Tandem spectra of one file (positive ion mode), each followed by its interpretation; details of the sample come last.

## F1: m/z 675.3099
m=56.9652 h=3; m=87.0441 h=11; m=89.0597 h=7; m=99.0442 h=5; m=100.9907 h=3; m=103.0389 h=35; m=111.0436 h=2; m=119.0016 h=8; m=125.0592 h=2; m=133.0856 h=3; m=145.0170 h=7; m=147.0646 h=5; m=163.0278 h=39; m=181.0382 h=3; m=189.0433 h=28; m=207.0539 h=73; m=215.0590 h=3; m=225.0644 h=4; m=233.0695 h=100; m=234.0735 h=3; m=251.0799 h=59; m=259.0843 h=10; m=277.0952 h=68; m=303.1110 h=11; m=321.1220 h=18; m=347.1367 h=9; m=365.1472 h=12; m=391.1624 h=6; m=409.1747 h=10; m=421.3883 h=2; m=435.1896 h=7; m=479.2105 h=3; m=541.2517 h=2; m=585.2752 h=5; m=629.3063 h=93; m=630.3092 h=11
Losses from the precursor: CH2O2 to 629.3063. Fragments with one fitting formula: 103.0389 C4H7O3+, 99.0442 C5H7O2+, 89.0597 C4H9O2+, 87.0441 C4H7O2+. Elutes at 3.0 min.

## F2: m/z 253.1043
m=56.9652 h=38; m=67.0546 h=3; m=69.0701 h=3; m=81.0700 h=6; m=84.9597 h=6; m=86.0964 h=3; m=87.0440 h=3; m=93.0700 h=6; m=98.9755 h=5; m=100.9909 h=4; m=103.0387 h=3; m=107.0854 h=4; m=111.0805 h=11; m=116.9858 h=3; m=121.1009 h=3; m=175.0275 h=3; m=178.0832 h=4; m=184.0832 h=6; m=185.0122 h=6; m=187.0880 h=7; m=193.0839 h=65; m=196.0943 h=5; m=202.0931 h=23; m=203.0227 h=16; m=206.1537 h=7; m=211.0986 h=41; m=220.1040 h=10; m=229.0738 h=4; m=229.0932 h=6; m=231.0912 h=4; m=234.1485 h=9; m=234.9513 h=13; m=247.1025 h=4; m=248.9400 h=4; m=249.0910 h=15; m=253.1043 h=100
Tentative composition C11H18NaO5+. Elutes at 3.1 min.

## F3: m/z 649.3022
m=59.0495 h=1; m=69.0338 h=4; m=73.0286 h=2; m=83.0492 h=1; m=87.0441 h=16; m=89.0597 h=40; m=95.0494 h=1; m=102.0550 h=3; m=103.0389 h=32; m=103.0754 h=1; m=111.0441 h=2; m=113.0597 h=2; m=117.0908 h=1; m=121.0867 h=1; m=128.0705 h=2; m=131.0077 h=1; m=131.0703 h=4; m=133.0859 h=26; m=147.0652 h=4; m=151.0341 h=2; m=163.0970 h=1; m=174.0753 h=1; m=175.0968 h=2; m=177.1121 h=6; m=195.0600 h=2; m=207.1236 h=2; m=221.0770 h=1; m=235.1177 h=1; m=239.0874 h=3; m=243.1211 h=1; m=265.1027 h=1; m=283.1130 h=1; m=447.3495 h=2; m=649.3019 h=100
Fragments with one fitting formula: 147.0652 C6H11O4+, 131.0703 C6H11O3+, 113.0597 C6H9O2+, 111.0441 C6H7O2+, 103.0389 C4H7O3+, 102.0550 C4H8NO2+, 89.0597 C4H9O2+, 87.0441 C4H7O2+, 69.0338 C4H5O+. Elutes at 3.1 min.

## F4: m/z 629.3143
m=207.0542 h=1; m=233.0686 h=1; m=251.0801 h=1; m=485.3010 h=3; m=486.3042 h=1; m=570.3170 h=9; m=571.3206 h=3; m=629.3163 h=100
Tentative composition C26H54KO14+. Another ion of the same compound would help confirm this. Elutes at 3.0 min.

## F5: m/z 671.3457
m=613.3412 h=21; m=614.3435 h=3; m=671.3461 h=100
Tentative composition C28H56NaO16+. A better scan would help confirm this. Elutes at 3.1 min.

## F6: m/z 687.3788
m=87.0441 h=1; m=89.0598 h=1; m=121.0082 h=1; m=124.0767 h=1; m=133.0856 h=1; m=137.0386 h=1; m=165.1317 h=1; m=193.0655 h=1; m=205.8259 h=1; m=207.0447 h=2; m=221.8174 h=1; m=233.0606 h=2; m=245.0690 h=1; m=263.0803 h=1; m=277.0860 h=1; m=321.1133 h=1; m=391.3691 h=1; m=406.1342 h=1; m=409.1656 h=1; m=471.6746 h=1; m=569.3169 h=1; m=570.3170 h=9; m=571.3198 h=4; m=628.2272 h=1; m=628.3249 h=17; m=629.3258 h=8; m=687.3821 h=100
Fragments with one fitting formula: 89.0598 C4H9O2+, 87.0441 C4H7O2+. Elutes at 3.2 min.

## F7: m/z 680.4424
m=73.0650 h=3; m=87.0441 h=15 (C4H7O2+); m=89.0597 h=100 (C4H9O2+); m=90.0630 h=2; m=103.0390 h=1; m=107.0702 h=2; m=117.0908 h=2; m=131.0702 h=4 (C6H11O3+); m=133.0859 h=61; m=134.0892 h=2; m=175.0965 h=3; m=177.1120 h=16 (C8H17O4+); m=221.1385 h=2; m=447.3464 h=2; m=635.3864 h=1; m=680.4434 h=1 (precursor)
C30H66NO15+; most likely C30H62O15 as [M+NH4]+. No structure assigned. Likely class: Organooxygen compounds. Elutes at 3.1 min.
Structure candidates for C30H62O15 [M+NH4]+, most likely first: CCOCCOCCOCCOCCOCCOCCOCCOCCOCCOCCOCCOCCOCCOCCO 0.43 | OCCOCCOCCOCCOCCOCCOCCCCOCCOCCOCCOCCOCCOCCOCCO 0.17 | not listed 0.40

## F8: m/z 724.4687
m=73.0650 h=2; m=87.0441 h=17 (C4H7O2+); m=89.0597 h=100 (C4H9O2+); m=90.0629 h=2; m=103.0389 h=2; m=107.0702 h=2; m=117.0909 h=1; m=131.0702 h=5 (C6H11O3+); m=133.0858 h=58; m=134.0891 h=1; m=175.0964 h=2; m=177.1120 h=13 (C8H17O4+); m=221.1387 h=2; m=447.3467 h=3
Tentative composition C32H70NO16+. Elutes at 3.2 min.
Structure candidates for C32H66O16 [M+NH4]+, most likely first: OCCOCCOCCOCCOCCOCCOCCOCCCCOCCOCCOCCOCCOCCOCCOCCO (in silico) 0.11 | CCOCCOCCOCCOCCOCCOCCOCCOCCOCCOCCOCCOCCOCCOCCOCCO 0.04 | not listed 0.85

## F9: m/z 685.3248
m=87.0442 h=5 (C4H7O2+); m=89.0596 h=5 (C4H9O2+); m=90.0633 h=1; m=103.0388 h=1; m=131.0703 h=1 (C6H11O3+); m=133.0860 h=3; m=134.0897 h=1; m=175.0961 h=1; m=569.3153 h=12; m=570.3159 h=2; m=627.3204 h=21; m=628.3192 h=3; m=685.3254 h=100 (precursor)
Tentative composition C28H54NaO17+. Elutes at 3.2 min.

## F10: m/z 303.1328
m=55.0546 h=2; m=56.9652 h=3; m=67.0546 h=2; m=69.0702 h=2; m=70.0653 h=2; m=81.0700 h=3; m=84.0809 h=3; m=84.9598 h=2; m=86.0965 h=2; m=93.0698 h=2; m=95.0854 h=4; m=96.0806 h=3; m=107.0854 h=1; m=120.0808 h=3; m=121.1013 h=2; m=124.0757 h=26 (C7H10NO+ loss of C9H9NO3); m=127.0862 h=2; m=136.1120 h=2; m=138.0916 h=4 (C8H12NO+ loss of C8H7NO3); m=173.0929 h=2; m=180.1019 h=100 (C10H14NO2+ loss of C6H5NO2); m=181.1060 h=3; m=212.1069 h=2; m=215.0813 h=2; m=229.1334 h=5 (C14H17N2O+ loss of C2H2O3); m=243.1123 h=9 (C14H15N2O2+ loss of C2H4O2); m=256.0963 h=3; m=257.1028 h=1; m=257.1281 h=30 (C15H17N2O2+ loss of CH2O2); m=258.1109 h=12; m=258.1315 h=1; m=285.1232 h=36 (C16H17N2O3+ loss of H2O); m=285.1815 h=2; m=286.1268 h=3; m=303.1350 h=8 (precursor)
C16H19N2O4+; most likely C16H18N2O4 as [M+H]+. No structure assigned. Elutes at 3.2 min.
Structure candidates for C16H18N2O4 [M+H]+, most likely first: C=CC1=C(C)C(=CC2=C(C)C(CCC(=O)O)C(=O)N2)NC1=O 0.17 | not listed 0.83

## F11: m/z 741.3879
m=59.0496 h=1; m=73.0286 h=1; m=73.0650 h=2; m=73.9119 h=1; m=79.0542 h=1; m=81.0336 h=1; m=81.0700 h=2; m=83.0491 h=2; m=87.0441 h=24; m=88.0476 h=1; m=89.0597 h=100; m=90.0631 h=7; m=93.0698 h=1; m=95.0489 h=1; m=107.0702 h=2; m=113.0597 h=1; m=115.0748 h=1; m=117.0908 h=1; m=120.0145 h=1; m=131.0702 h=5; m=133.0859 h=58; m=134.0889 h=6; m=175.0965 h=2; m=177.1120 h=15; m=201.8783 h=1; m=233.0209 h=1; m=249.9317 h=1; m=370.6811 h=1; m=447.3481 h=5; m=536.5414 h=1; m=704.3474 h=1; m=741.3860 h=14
Fragments with one fitting formula: 89.0597 C4H9O2+, 87.0441 C4H7O2+. Formula candidates: C34H61O17+, score 0.22. Elutes at 3.1 min.

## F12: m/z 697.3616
m=71.0494 h=4; m=73.0651 h=3; m=87.0441 h=18 (C4H7O2+); m=89.0597 h=100 (C4H9O2+); m=90.0631 h=5; m=107.0707 h=1; m=115.0752 h=3; m=117.0909 h=1; m=131.0703 h=5 (C6H11O3+); m=133.0859 h=57; m=134.0892 h=6; m=175.0963 h=2; m=177.1122 h=15 (C8H17O4+); m=178.1157 h=1; m=447.3479 h=3; m=697.3611 h=36 (precursor)
Tentative composition C32H57O16+. A better scan would help confirm this. Elutes at 3.1 min.

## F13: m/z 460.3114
m=55.0546 h=1; m=73.0286 h=3; m=73.0650 h=2; m=80.0546 h=1; m=86.0964 h=2; m=87.0440 h=8 (C4H7O2+); m=89.0597 h=100 (C4H9O2+); m=90.0631 h=5; m=102.0675 h=2; m=107.0702 h=3; m=117.0911 h=2; m=131.0702 h=2; m=133.0859 h=51; m=134.0892 h=4; m=177.1122 h=11 (C8H17O4+); m=178.1162 h=1; m=195.1231 h=1; m=221.1369 h=2; m=239.1494 h=1; m=283.1738 h=1; m=327.2014 h=1; m=443.2881 h=2; m=447.3459 h=3; m=448.3515 h=1
C20H46NO10+; most likely C20H42O10 as [M+NH4]+. No structure assigned. Likely class: Organooxygen compounds. Elutes at 3.1 min.
Structure candidates for C20H42O10 [M+NH4]+, most likely first: PEG-10EO, CCOCCOCCOCCOCCOCCOCCOCCOCCOCCO 0.49 | not listed 0.51

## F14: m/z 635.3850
m=59.0495 h=2; m=73.0650 h=2; m=87.0441 h=17 (C4H7O2+); m=89.0597 h=100 (C4H9O2+ (*CCOCCO)); m=90.0629 h=1; m=103.0389 h=24 (C4H7O3+); m=103.0752 h=1; m=107.0704 h=1; m=117.0909 h=2; m=131.0703 h=4 (C6H11O3+); m=133.0859 h=49; m=134.0890 h=1; m=147.0650 h=2; m=175.0963 h=2; m=177.1121 h=9 (C8H17O4+ (*CCOCCOCCOCCO)); m=447.3479 h=2
Likely HO-PEG14-OH, OCCOCCOCCOCCOCCOCCOCCOCCOCCOCCOCCOCCOCCOCCO (C28H58O15, [M+H]+). Likely class: Organooxygen compounds. Elutes at 3.1 min.
Structure candidates for C28H58O15 [M+H]+, most likely first: HO-PEG14-OH, OCCOCCOCCOCCOCCOCCOCCOCCOCCOCCOCCOCCOCCOCCO 0.82 | not listed 0.18

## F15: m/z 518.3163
m=59.0496 h=3; m=73.0289 h=2; m=73.0650 h=1; m=81.0701 h=1; m=87.0440 h=15 (C4H7O2+); m=89.0597 h=100 (C4H9O2+); m=90.0632 h=2; m=103.0391 h=7 (C4H7O3+); m=103.0751 h=5 (C5H11O2+); m=107.0705 h=1; m=113.0598 h=3; m=131.0705 h=4 (C6H11O3+); m=133.0859 h=71; m=134.0892 h=2; m=147.1017 h=2; m=175.0967 h=2; m=177.1121 h=16 (C8H17O4+); m=221.1388 h=1; m=283.1750 h=1; m=315.1561 h=7; m=371.2278 h=1; m=415.2539 h=18 (C18H39O10+ loss of C4H9NO2); m=416.2587 h=1; m=447.3478 h=3
C22H48NO12+; most likely C22H44O12 as [M+NH4]+. No structure assigned. Elutes at 3.0 min.
Structure candidates, most likely first: COC(=O)CCOCCOCCOCCOCCOCCOCCOCCOCCOCCO as [M+NH4]+ 0.23 | NOCCOCCOCCOCCOCCOCCOCCOCCOCCOCCOCCO as [M+H]+ 0.22 | not listed 0.55

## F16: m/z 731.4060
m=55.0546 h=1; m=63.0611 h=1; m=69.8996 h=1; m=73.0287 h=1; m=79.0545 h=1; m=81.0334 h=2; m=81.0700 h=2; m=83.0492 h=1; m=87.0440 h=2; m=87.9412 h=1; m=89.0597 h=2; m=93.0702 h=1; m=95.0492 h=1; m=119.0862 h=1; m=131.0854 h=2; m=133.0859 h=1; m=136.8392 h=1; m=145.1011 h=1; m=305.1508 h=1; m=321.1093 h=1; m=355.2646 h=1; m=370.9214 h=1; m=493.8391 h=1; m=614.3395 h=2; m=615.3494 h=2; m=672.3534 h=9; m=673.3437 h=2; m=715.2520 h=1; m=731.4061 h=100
Fragments with one fitting formula: 145.1011 C11H13+, 131.0854 C10H11+, 95.0492 C6H7O+, 93.0702 C7H9+, 89.0597 C4H9O2+, 87.0440 C4H7O2+, 83.0492 C5H7O+, 81.0700 C6H9+, 81.0334 C5H5O+, 79.0545 C6H7+, 73.0287 C3H5O2+, 55.0546 C4H7+. Elutes at 3.2 min.

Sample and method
Sample origin: Homo sapiens
Acquired on: Q Exactive
Study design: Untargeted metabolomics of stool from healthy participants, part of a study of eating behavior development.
Extract: ethanol-water (9:1)
Method: C18 RP-UHPLC, Q Exactive, positive mode
Clinical group: healthy
Material: stool
Project: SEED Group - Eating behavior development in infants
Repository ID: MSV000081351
